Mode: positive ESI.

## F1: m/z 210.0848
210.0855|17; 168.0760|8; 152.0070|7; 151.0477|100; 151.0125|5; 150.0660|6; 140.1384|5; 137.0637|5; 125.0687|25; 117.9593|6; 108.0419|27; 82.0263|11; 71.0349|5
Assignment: Best ion formula, uncertain: C7H13N3NaO3+. (p = 0.77). Elutes at 5.7 min.
Candidates for C7H13N3O3 [M+Na]+, with the chance of each: CC(=O)NC(=O)NC(C)NC(C)=O (in silico): 17%; none of these: 83%
Peaks: 82.0263 = C2H5NNaO+ loss of C5H8N2O2; 108.0419 = C4H7NNaO+ loss of C3H6N2O2; 125.0687 = C4H10N2NaO+ loss of C3H3NO2; 150.0660 = C7H8N3O+ loss of H5NaO2; 151.0477 = C5H8N2NaO2+ loss of C2H5NO; 152.0070 = C3H3N3NaO3+ loss of C4H10; 168.0760 = C7H10N3O2+ loss of H3NaO; 210.0855 = C7H13N3NaO3+ precursor

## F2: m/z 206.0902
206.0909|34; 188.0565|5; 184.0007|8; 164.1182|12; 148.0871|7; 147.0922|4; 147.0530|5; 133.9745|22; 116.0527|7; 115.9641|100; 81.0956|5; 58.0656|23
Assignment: Best ion formula, uncertain: C8H13N3NaO2+. Another ion of the same compound would help confirm this. Much of the strong signal is not assigned to this ion. Elutes at 5.7 min.

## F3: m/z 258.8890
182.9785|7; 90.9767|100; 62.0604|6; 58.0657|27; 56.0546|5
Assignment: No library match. No formula scored well. Elutes at 5.7 min.

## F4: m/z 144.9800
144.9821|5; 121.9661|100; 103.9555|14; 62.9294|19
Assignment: Reads as inorganic or metal-containing ion. A better scan would help confirm this. (p = 0.76). Elutes at 5.7 min.

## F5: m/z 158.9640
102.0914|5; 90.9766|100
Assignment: Reads as inorganic or metal-containing ion. (p = 0.80). Elutes at 5.7 min.

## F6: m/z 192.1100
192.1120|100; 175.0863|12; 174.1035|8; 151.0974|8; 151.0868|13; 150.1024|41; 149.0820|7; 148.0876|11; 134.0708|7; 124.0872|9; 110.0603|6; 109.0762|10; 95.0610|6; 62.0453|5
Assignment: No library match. Formula candidates: C8H15N3NaO+, score 0.19. Elutes at 5.7 min.

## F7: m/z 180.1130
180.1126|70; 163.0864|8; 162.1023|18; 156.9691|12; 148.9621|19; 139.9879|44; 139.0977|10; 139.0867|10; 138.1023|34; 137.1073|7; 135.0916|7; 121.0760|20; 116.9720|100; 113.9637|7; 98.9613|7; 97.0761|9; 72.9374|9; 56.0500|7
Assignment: Best ion formula, uncertain: C9H14N3O+. A better scan would help confirm this. Elutes at 5.8 min.

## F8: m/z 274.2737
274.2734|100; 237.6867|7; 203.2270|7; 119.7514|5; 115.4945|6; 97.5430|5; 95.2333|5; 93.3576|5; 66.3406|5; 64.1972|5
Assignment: Ion formula C16H36NO2+; adduct and structure open. A better scan would help confirm this. Elutes at 5.8 min.

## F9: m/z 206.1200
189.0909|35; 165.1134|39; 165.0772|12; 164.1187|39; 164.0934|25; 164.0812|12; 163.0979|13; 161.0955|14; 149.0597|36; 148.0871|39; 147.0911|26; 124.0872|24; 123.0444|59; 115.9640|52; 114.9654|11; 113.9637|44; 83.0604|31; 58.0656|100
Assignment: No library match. No formula scored well. Elutes at 5.8 min.

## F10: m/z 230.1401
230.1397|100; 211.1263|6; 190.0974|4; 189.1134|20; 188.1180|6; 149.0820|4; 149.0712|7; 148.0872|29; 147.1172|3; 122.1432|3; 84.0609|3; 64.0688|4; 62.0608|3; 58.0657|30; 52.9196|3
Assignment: Best ion formula, uncertain: C12H16N5+. (p = 0.56). Elutes at 5.8 min.
Peaks: 58.0657 = C3H8N+ loss of C9H8N4; 148.0872 = C8H10N3+ loss of C4H6N2; 149.0820 = C7H9N4+ loss of C5H7N; 188.1180 = C11H14N3+ loss of CH2N2; 189.1134 = C10H13N4+ loss of C2H3N; 230.1397 = C12H16N5+ precursor

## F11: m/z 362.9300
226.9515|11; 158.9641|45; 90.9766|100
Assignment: Reads as salt cluster ion (C2H9O10SNa6+). (p = 0.97). Elutes at 5.8 min.

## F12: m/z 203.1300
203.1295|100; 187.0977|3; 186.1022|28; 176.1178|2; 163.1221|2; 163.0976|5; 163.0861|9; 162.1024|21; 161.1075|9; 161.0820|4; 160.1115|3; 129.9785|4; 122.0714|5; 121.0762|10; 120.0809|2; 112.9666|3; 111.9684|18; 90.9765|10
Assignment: Best ion formula, uncertain: C11H15N4+. A better scan would help confirm this. (p = 0.56). Elutes at 5.8 min.
Peaks: 120.0809 = C8H10N+ loss of C3H5N3; 121.0762 = C7H9N2+ loss of C4H6N2; 122.0714 = C6H8N3+ loss of C5H7N; 161.0820 = C8H9N4+ loss of C3H6; 161.1075 = C10H13N2+ loss of CH2N2; 162.1024 = C9H12N3+ loss of C2H3N; 163.0976 = C8H11N4+ loss of C3H4; 163.1221 = C10H15N2+ loss of CN2; 176.1178 = C10H14N3+ loss of HCN; 186.1022 = C11H12N3+ loss of NH3; 187.0977 = C10H11N4+ loss of CH4; 203.1295 = C11H15N4+ precursor

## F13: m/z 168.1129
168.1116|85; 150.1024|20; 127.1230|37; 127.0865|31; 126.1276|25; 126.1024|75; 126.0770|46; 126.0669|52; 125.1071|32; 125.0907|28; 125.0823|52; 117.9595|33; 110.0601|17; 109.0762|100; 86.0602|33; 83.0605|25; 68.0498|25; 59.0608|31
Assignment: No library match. No formula scored well. Mass differences fit H2O to 150.1024, C2H2O to 126.1024, C3H6 to 126.0669, HNCO to 125.1071. Elutes at 5.8 min.

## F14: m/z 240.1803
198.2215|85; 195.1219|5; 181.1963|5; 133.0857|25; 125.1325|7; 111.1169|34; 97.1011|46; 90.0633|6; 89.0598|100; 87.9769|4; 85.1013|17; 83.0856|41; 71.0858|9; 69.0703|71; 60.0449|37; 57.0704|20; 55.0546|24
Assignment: Best ion formula, uncertain: C10H26NO5+. (p = 0.74). Elutes at 5.8 min.
Peaks: 55.0546 = C4H7+ loss of C6H19NO5; 57.0704 = C4H9+ loss of C6H17NO5; 69.0703 = C5H9+ loss of C5H17NO5; 71.0858 = C5H11+ loss of C5H15NO5; 83.0856 = C6H11+ loss of C4H15NO5; 85.1013 = C6H13+ loss of C4H13NO5; 89.0598 = C4H9O2+ loss of C6H17NO3; 97.1011 = C7H13+ loss of C3H13NO5; 111.1169 = C8H15+ loss of C2H11NO5; 125.1325 = C9H17+ loss of CH9NO5; 195.1219 = C8H19O5+ loss of C2H7N

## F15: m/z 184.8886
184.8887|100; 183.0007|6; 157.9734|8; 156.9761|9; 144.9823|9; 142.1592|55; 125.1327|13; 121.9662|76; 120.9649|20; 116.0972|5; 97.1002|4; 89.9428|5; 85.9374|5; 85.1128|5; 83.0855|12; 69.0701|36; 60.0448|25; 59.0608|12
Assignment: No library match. No formula scored well. Elutes at 5.8 min.

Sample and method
Acquired on: Q Exactive
Run type: blank
Study: ABX 3D Mouse Plates 22-28
Tags: 3DMouse
